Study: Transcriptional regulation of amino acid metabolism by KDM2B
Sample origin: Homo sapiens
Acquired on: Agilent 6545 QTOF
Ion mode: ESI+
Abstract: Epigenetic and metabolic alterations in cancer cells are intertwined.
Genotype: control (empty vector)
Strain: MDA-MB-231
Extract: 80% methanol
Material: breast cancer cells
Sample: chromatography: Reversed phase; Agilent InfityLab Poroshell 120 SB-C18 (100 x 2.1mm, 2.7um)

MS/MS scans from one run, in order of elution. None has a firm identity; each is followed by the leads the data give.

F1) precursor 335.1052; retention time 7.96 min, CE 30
strong (>30%): 335.109 [precursor]
medium (5-30%): 289.099
weak (<5%): 62.885 88.076 [C4H10NO+] 91.055 [C7H7+] 97.065 [C6H9O+] 100.039 [C4H6NO2+] 101.060 [C5H9O2+] 109.065 [C7H9O+] 111.044 [C6H7O2+] 128.053 [C6H10NS+] 159.091 160.043 [C6H10NO2S+] 174.059 [C7H12NO2S+] 176.071 [C10H10NO2+] 200.037 213.112 290.104
Interpretation: Composition C16H19N2O4S+; not identified further.

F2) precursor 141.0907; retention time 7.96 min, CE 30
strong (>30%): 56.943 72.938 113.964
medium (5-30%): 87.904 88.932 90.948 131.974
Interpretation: Ion C8H13O2+, likely [M+H]+ of C8H12O2; structure open. Much of the strong signal is not assigned to this ion.

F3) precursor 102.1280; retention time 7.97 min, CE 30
strong (>30%): 102.129 [precursor]
medium (5-30%): 58.066 [C3H8N+ (loss of C3H8)] 74.097 [C4H12N+ (loss of C2H4)]
weak (<5%): 57.071 [C4H9+ (loss of C2H7N)] 60.045 69.906 71.050 72.082 [C4H10N+ (loss of C2H6)] 85.029 87.068
Interpretation: [M+H]+ of C6H15N, probably Triethylamine, CCN(CC)CC. Likely class: Organonitrogen compounds.
Structure candidates for C6H15N [M+H]+, most likely first: 0.76 Triethylamine, CCN(CC)CC; 0.24 none of these

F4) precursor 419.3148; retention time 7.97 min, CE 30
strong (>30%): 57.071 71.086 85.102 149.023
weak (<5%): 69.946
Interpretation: By mass alone: 85.102 C6H13+, 71.086 C5H11+.

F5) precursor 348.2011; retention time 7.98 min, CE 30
strong (>30%): 136.062 169.087 [C9H13O3+]
medium (5-30%): 88.076 97.065 [C6H9O+] 111.081 [C7H11O+] 113.060 [C6H9O2+] 115.075 [C6H11O2+] 123.080 [C8H11O+] 225.112 277.287
Interpretation: Best ion formula, uncertain: C16H30NO7+. This spectrum alone may not be enough to confirm it.

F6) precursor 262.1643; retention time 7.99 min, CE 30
strong (>30%): 84.081 [C5H10N+] 85.085 113.060 [C6H9O2+] 121.101 [C9H13+] 167.107 [C10H15O2+ (loss of C2H9NO3)] 199.098 244.173
medium (5-30%): 97.065 [C6H9O+] 111.044 [C6H7O2+] 125.061 [C7H9O2+] 169.087 [C9H13O3+ (loss of C3H11NO2)] 185.081 [C9H13O4+ (loss of C3H11NO)] 188.083
Interpretation: Best ion formula, uncertain: C12H24NO5+.

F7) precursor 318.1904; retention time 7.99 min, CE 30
strong (>30%): 58.066 86.097 87.045 [C4H7O2+] 88.076 97.065 [C6H9O+] 99.044 [C5H7O2+] 101.060 [C5H9O2+] 109.066 [C7H9O+] 111.044 [C6H7O2+] 115.075 [C6H11O2+] 123.080 [C8H11O+] 129.055 [C6H9O3+] 139.077 155.071 [C8H11O3+] 159.093
Interpretation: Best ion formula, uncertain: C15H28NO6+.

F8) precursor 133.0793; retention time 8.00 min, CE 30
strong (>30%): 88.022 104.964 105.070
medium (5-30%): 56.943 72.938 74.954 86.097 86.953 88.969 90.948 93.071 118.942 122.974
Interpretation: Best ion formula, uncertain: C5H13N2S+. Much of the strong signal is not assigned to this ion.

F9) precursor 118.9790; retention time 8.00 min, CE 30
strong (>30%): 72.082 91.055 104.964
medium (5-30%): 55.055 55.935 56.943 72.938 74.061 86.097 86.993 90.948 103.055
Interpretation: Likely inorganic or metal-containing ion. A better scan would help confirm this.

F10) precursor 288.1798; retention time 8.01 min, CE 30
strong (>30%): 119.086 [C9H11+] 135.080 [C9H11O+]
medium (5-30%): 88.076 95.049 [C6H7O+] 107.050 [C7H7O+] 113.060 [C6H9O2+] 165.093 219.104 235.098
weak (<5%): 69.071 [C5H9+] 91.055 [C7H7+] 92.093 111.080 [C7H11O+] 191.106 207.101 [C12H15O3+ (loss of C2H11NO2)]
Interpretation: Ion C14H26NO5+, likely [M+NH4]+ of C14H22O5; structure open.

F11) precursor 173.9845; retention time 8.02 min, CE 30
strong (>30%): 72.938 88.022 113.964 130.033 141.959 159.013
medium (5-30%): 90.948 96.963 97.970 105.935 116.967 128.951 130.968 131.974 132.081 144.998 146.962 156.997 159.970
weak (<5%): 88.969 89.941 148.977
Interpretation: Likely inorganic or metal-containing ion.

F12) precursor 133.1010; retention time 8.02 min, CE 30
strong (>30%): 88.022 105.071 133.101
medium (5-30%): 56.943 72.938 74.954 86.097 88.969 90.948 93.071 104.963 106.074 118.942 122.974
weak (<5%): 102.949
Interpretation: Precursor loses C2H4 to 105.071. By mass alone: 105.071 C8H9+, 93.071 C7H9+.

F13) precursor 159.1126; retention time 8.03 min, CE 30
strong (>30%): 72.045 [C3H6NO+ (loss of C4H9NO)] 114.055 [C5H8NO2+ (loss of C2H7N)]
medium (5-30%): 159.112 [precursor]
Interpretation: Tentatively N,N-dimethylmorpholine-4-carboxamide, CN(C)C(=O)N1CCOCC1 or a related isomer (C7H14N2O2, [M+H]+).
Structure candidates for C7H14N2O2 [M+H]+, most likely first: 0.39 N,N-dimethylmorpholine-4-carboxamide, CN(C)C(=O)N1CCOCC1; 0.61 none of these

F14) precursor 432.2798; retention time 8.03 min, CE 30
strong (>30%): 89.060 [C4H9O2+ (*CCOCCO)] 133.086 [C6H13O3+ (*CCOCCOCCO)]
medium (5-30%): 57.071 [C4H9+] 71.086 [C5H11+] 85.102 [C6H13+] 149.023 177.113 [C8H17O4+ (*CCOCCOCCOCCO)]
Interpretation: [M+NH4]+ of C18H38O10, probably Nonaethylene glycol, OCCOCCOCCOCCOCCOCCOCCOCCOCCO.
Structure candidates for C18H38O10 [M+NH4]+, most likely first: 0.84 Nonaethylene glycol, OCCOCCOCCOCCOCCOCCOCCOCCOCCO; 0.16 none of these

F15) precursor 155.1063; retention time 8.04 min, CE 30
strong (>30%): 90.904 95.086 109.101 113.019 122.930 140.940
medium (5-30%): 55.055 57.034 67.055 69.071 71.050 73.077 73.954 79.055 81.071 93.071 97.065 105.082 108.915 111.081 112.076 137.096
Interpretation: Ion C9H15O2+, likely [M+H]+ of C9H14O2; structure open.
